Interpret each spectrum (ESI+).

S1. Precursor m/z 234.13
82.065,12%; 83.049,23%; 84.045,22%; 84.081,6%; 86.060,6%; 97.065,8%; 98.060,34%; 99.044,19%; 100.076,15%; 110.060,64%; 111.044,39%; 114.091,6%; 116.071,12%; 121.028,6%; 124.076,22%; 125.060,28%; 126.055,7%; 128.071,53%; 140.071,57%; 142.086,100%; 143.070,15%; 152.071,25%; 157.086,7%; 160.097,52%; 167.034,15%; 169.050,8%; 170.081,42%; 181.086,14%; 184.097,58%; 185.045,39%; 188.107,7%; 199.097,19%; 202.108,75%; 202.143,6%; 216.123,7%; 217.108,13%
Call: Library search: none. Formula: undetermined. Low-mass fragments fit 84.081 C5H10N+, 82.065 C5H8N+. Retention 1.8 min.

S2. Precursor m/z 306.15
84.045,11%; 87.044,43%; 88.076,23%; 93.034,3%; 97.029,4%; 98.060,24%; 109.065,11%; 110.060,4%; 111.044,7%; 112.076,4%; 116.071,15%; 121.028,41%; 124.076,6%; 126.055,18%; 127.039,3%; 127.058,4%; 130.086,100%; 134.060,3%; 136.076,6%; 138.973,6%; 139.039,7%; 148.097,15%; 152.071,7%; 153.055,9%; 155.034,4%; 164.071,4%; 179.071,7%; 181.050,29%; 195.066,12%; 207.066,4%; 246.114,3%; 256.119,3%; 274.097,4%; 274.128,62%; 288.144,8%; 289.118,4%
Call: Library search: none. Formula: undetermined. Low-mass fragments fit 148.097 C6H14NO3+, 136.076 C8H10NO+, 130.086 C6H12NO2+, 126.055 C6H8NO2+, 124.076 C7H10NO+, 116.071 C5H10NO2+, 111.044 C6H7O2+, 109.065 C7H9O+, 98.060 C5H8NO+, 88.076 C4H10NO+, 87.044 C4H7O2+, 84.045 C4H6NO+. Retention 1.8 min.

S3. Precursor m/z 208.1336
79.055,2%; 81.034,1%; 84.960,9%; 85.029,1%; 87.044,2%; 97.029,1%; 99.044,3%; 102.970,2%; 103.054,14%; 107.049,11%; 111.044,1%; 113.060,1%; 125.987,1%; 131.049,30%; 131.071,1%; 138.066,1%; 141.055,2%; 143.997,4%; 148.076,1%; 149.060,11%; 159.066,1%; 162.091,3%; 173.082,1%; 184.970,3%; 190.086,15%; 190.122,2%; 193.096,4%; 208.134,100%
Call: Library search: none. Formula: undetermined. Low-mass fragments fit 162.091 C10H12NO+, 107.049 C7H7O+, 103.054 C8H7+, 99.044 C5H7O2+, 87.044 C4H7O2+, 79.055 C6H7+. Retention 1.9 min.

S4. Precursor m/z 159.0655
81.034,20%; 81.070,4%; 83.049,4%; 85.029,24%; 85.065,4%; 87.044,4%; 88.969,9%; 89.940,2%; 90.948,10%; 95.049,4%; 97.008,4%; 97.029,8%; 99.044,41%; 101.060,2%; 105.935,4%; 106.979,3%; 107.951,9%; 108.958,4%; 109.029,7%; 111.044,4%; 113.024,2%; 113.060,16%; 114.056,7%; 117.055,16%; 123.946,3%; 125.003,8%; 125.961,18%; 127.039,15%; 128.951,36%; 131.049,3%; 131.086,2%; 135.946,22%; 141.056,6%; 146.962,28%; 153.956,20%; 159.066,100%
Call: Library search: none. Formula: undetermined. Low-mass fragments fit 127.039 C6H7O3+, 117.055 C5H9O3+, 114.056 C5H8NO2+, 113.060 C6H9O2+, 111.044 C6H7O2+, 99.044 C5H7O2+, 97.029 C5H5O2+, 95.049 C6H7O+, 87.044 C4H7O2+, 85.065 C5H9O+, 85.029 C4H5O2+, 83.049 C5H7O+, 81.070 C6H9+, 81.034 C5H5O+. Retention 1.9 min.

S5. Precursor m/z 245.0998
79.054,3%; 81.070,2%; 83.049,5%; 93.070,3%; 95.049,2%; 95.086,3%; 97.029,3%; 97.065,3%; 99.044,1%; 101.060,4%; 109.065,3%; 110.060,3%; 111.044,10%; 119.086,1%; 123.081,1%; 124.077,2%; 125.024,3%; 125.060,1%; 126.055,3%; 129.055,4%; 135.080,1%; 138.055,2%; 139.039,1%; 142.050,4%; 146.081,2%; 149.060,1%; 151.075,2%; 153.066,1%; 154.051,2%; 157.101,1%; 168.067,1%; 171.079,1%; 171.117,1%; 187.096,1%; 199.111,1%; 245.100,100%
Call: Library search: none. Formula: undetermined. Low-mass fragments fit 171.117 C13H15+, 157.101 C12H13+, 153.066 C7H9N2O2+, 138.055 C7H8NO2+, 135.080 C9H11O+, 126.055 C6H8NO2+, 119.086 C9H11+, 110.060 C6H8NO+, 109.065 C7H9O+, 101.060 C5H9O2+, 95.086 C7H11+, 95.049 C6H7O+, 93.070 C7H9+, 83.049 C5H7O+, 81.070 C6H9+, 79.054 C6H7+. Retention 1.9 min.

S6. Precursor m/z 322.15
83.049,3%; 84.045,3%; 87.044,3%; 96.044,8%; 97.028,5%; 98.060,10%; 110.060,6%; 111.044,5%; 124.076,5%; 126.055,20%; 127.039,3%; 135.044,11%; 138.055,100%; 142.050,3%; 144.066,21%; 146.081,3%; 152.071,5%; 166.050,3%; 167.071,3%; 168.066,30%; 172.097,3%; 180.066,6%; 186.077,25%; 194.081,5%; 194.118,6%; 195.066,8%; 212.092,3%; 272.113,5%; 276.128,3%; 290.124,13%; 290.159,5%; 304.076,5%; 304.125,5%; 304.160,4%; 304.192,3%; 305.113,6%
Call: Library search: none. Formula: undetermined. Low-mass fragments fit 144.066 C6H10NO3+, 126.055 C6H8NO2+, 124.076 C7H10NO+, 110.060 C6H8NO+, 98.060 C5H8NO+, 96.044 C5H6NO+. Retention 1.9 min.

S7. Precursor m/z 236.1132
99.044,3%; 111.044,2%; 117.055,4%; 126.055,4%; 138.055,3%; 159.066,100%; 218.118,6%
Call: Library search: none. Formula: undetermined. Low-mass fragments fit 159.066 C7H11O4+. Retention 1.9 min.

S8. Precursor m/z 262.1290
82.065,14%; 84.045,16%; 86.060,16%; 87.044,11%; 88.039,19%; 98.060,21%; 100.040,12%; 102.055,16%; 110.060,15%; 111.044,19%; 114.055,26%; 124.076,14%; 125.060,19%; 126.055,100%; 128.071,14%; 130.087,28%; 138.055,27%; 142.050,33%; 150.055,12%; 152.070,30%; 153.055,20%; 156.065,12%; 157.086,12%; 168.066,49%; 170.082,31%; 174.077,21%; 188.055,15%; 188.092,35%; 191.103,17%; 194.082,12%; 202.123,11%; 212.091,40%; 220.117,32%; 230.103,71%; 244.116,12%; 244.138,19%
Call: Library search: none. Formula: undetermined. Low-mass fragments fit 174.077 C7H12NO4+, 157.086 C8H13O3+, 156.065 C7H10NO3+, 142.050 C6H8NO3+, 130.087 C6H12NO2+, 128.071 C6H10NO2+, 126.055 C6H8NO2+, 125.060 C7H9O2+, 124.076 C7H10NO+, 114.055 C5H8NO2+, 111.044 C6H7O2+, 110.060 C6H8NO+, 102.055 C4H8NO2+, 100.040 C4H6NO2+, 98.060 C5H8NO+, 88.039 C3H6NO2+, 87.044 C4H7O2+, 86.060 C4H8NO+, 84.045 C4H6NO+, 82.065 C5H8N+. Possible markers: 84.045 (glutamate or glutamine fragment). Retention 1.9 min.

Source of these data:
Source given for the study: environmental samples
Instrument: Q Exactive
Setting: coral reef, Moorea
Material: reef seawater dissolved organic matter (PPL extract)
Extract: solid-phase extraction (PPL)
Study: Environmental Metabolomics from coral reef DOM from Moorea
